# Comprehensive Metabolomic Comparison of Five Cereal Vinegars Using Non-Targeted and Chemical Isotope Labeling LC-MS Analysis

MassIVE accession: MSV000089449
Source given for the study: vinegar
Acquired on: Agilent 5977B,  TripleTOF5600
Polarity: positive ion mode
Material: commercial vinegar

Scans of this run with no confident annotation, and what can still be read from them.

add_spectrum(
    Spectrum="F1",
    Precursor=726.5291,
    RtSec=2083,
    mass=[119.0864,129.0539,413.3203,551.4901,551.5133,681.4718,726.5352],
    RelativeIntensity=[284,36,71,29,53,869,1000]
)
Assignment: Precursor loses C2H7N to 681.4718. Low-mass fragments fit 119.0864 C9H11+.

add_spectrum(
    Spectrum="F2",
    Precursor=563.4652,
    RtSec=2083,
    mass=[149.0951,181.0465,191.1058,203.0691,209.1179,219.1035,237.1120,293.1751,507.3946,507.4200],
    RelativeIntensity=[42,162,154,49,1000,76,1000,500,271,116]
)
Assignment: Ion formula probably C35H63O5+. Estimated probability 0.52.
Peaks:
293.1751 C17H25O4+
237.1120 C13H17O4+
219.1035 C13H15O3+
209.1179 C12H17O3+
191.1058 C12H15O2+

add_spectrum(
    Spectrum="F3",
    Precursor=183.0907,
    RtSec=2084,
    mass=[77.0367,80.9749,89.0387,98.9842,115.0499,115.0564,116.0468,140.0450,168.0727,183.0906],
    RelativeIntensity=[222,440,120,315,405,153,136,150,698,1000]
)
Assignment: Low-mass fragments fit 89.0387 C7H5+.

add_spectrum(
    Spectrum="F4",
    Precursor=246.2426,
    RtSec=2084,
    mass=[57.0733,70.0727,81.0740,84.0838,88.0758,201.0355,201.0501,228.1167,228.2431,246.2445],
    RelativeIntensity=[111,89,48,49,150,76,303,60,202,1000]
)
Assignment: Ion formula probably C14H32NO2+.

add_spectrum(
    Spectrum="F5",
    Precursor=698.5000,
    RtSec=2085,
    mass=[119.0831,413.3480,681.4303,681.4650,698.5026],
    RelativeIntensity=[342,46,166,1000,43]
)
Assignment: Ion formula probably C42H68NO7+.

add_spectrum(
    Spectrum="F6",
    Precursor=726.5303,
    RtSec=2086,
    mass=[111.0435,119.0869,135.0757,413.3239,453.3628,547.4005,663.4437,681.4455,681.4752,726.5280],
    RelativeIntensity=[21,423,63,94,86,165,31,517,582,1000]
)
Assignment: Precursor loses C2H7N to 681.4752. Low-mass fragments fit 119.0869 C9H11+.

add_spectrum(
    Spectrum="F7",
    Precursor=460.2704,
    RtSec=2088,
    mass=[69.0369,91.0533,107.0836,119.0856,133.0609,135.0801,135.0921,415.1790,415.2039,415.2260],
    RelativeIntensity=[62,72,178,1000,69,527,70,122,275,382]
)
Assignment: Low-mass fragments fit 119.0856 C9H11+. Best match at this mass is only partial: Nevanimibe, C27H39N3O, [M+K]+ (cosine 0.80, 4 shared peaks).

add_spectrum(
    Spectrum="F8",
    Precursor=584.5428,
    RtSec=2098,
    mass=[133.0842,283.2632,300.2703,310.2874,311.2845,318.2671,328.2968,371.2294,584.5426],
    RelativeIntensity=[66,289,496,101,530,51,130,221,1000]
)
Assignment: Ranked ion formulas (unconfirmed): C39H70NO2+, score 0.20.

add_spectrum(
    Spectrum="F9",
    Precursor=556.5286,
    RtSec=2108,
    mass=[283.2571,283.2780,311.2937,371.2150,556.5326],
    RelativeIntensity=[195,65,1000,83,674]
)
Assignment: Likely FAHFA 34:0, CCCCCCCCCCCCCCCC(=O)OC(CCCCCCCCC)CCCCCCCC(=O)O or a close isomer (C34H66O4, [M+NH4]+). Likely class: Fatty Acyls. Estimated probability 0.72.
Peaks:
556.5326 C34H70NO4+ (precursor)
311.2937 C20H39O2+

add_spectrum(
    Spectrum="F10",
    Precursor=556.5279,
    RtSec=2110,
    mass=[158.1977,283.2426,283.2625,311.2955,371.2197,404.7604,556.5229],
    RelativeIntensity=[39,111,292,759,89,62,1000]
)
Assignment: Ranked ion formulas (unconfirmed): C34H70NO4+, score 0.65. Under C34H70NO4+: main product ions: 311.2955 C20H39O2+, 283.2625 C18H35O2+, 283.2426 C21H31+.

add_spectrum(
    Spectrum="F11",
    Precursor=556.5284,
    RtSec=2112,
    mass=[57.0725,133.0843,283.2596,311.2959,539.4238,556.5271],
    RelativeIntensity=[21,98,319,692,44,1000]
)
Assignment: C34H70NO4+; most likely C34H66O4 as [M+NH4]+. No structure assigned. Likely class: Fatty Acyls. Estimated probability 0.71.
Chance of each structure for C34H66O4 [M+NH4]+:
3-tetradecanoyloxybutyl hexadecanoate, CCCCCCCCCCCCCCCC(=O)OCCC(C)OC(=O)CCCCCCCCCCCCC 5%
1-O-pentadecan-7-yl 4-O-pentadecan-8-yl butanedioate, CCCCCCCCC(CCCCCC)OC(=O)CCC(=O)OC(CCCCCCC)CCCCCCC 5%
1-dodecanoyloxydecyl dodecanoate, CCCCCCCCCCCC(=O)OC(CCCCCCCCC)OC(=O)CCCCCCCCCCC 4%
2-hexadecanoyloxyethyl hexadecanoate, CCCCCCCCCCCCCCCC(=O)OCCOC(=O)CCCCCCCCCCCCCCC 4%
dioctan-2-yl octadecanedioate, CCCCCCC(C)OC(=O)CCCCCCCCCCCCCCCCC(=O)OC(C)CCCCCC 4%
something else 78%
Peaks:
556.5271 C34H70NO4+ (precursor)
311.2959 C20H39O2+

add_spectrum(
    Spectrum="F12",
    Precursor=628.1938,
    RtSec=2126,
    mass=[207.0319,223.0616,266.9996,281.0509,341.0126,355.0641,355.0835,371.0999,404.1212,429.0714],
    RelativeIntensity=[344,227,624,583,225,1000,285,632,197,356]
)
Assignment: Reads as siloxane background ion. Estimated probability 0.95.

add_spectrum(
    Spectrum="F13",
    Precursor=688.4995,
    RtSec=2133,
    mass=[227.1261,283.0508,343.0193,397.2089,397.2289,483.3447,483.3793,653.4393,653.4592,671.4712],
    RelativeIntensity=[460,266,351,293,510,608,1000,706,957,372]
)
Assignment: Ion formula probably C37H70NO10+. This scan alone may not settle the call.

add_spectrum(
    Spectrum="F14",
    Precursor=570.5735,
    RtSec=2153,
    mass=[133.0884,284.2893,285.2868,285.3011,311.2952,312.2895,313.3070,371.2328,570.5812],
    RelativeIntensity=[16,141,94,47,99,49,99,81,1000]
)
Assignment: Ion formula probably C36H74NO3+. The selected precursor is its M+2 isotope peak.

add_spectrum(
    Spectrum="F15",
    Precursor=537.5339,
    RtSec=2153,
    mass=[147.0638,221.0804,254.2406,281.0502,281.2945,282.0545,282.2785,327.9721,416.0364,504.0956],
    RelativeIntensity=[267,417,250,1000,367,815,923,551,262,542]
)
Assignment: C34H69N2O2+; most likely C34H68N2O2 as [M+H]+. No structure assigned. Much of the strong signal is not assigned to this ion.
